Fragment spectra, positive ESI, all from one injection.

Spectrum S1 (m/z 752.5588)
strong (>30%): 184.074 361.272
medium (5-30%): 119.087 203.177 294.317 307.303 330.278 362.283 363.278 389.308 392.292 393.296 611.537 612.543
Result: The ion is C43H79NO7P+. Eluted at 740 s.

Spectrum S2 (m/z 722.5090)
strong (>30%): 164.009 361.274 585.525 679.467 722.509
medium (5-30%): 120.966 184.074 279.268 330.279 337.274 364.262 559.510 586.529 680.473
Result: Ion formula probably C39H74NNaO7P+. Class: Glycerophospholipids. Eluted at 593 s.
Peak formulas, by exact mass: 164.009 = C2H8NNaO4P+; 279.268 = C19H35O+; 330.279 = C22H36NO+; 361.274 = C23H37O3+; 679.467 = C37H69NaO7P+; 722.509 = precursor

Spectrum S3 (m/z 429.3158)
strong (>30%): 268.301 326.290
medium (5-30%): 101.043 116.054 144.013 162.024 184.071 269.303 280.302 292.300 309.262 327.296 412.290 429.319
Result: Ion C23H45N2O3S+, likely [M+H]+ of C23H44N2O3S; structure open. Class: Carboxylic acids and derivatives. Eluted at 549 s.
Peak formulas, by exact mass: 116.054 = C5H10NS+; 144.013 = C5H6NO2S+; 268.301 = C18H38N+; 292.300 = C20H38N+; 309.262 = C20H37S+; 326.290 = C20H40NS+; 412.290 = C23H42NO3S+; 429.319 = precursor
Structure candidates for C23H44N2O3S [M+H]+, most likely first: CCCCCCCCCCCCCCCCCC1NC(C(=O)NCC(=O)O)CS1 (in silico) (10%); CCCCCCCCC=CCCCCCCCCNC(CS)C(=O)NCC(=O)O (in silico) (7%); something else (83%)

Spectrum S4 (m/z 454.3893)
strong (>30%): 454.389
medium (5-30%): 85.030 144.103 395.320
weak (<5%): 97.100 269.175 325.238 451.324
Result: The ion is C27H52NO4+. A better scan would help confirm this. Eluted at 492 s.

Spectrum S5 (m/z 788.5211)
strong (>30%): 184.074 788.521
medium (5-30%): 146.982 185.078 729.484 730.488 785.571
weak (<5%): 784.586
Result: Ion formula probably C43H76NNaO8P+. This ion alone may not settle the call. Eluted at 693 s.
Peak formulas, by exact mass: 146.982 = C2H5NaO4P+; 788.521 = precursor

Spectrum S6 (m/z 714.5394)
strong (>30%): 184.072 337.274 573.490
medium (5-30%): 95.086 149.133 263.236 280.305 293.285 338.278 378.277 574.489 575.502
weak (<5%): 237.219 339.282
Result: Fragments with one fitting formula: 149.133 C11H17+, 95.086 C7H11+. No confident formula. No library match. Eluted at 630 s.

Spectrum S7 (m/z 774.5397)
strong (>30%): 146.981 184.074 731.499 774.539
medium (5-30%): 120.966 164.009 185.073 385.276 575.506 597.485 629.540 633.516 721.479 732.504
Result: Ion formula probably C43H78NNaO7P+. Eluted at 648 s.
Peak formulas, by exact mass: 146.981 = C2H5NaO4P+; 164.009 = C2H8NNaO4P+; 385.276 = C25H37O3+; 575.506 = C37H67O4+; 731.499 = C41H73NaO7P+; 774.539 = precursor

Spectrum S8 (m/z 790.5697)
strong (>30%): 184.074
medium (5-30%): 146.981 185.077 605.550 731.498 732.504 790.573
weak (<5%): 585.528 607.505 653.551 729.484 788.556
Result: Ion formula probably C44H82NNaO7P+. Class: Glycerophospholipids. Eluted at 612 s.
Peak formulas, by exact mass: 146.981 = C2H5NaO4P+; 731.498 = C41H73NaO7P+; 790.573 = precursor

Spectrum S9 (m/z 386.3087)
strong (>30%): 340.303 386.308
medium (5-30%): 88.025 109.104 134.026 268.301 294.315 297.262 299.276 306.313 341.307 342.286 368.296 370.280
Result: Ion formula probably C22H44NO2S+. Eluted at 496 s.
Peak formulas, by exact mass: 134.026 = C4H8NO2S+; 268.301 = C18H38N+; 294.315 = C20H40N+; 297.262 = C19H37S+; 299.276 = C19H39S+; 340.303 = C21H42NS+; 386.308 = precursor

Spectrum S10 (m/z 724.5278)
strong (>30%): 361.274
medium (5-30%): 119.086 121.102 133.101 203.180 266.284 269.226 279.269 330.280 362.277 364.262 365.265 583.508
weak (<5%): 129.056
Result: A weak lead: PE O-36:5, C41H74NO7P, [M+H]+. Eluted at 557 s.
Peak formulas, by exact mass: 119.086 = C9H11+; 121.102 = C9H13+; 129.056 = C6H9O3+; 133.101 = C10H13+; 203.180 = C15H23+; 266.284 = C18H36N+; 269.226 = C20H29+; 279.269 = C19H35O+; 330.280 = C22H36NO+; 361.274 = C23H37O3+; 364.262 = C18H39NO4P+; 583.508 = C39H67O3+

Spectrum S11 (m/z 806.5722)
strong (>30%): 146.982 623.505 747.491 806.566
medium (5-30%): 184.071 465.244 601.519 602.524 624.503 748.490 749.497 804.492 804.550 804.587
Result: Ion formula probably C44H82NNaO8P+. Class: Glycerophospholipids. A better scan would help confirm this. Eluted at 713 s.
Peak formulas, by exact mass: 146.982 = C2H5NaO4P+; 747.491 = C41H73NaO8P+; 748.490 = C40H72NNaO8P+; 749.497 = C40H73NNaO8P+•; 806.566 = precursor

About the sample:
Source given for the study: food metagenome
Acquired on: maXis
Extract: ethanol-water (19:1)
Method: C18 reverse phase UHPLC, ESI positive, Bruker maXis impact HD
Material: Chuck_roast_raw
Setting: solid material, frozen
Study: GFOP - Food - Beverage - Data set 1
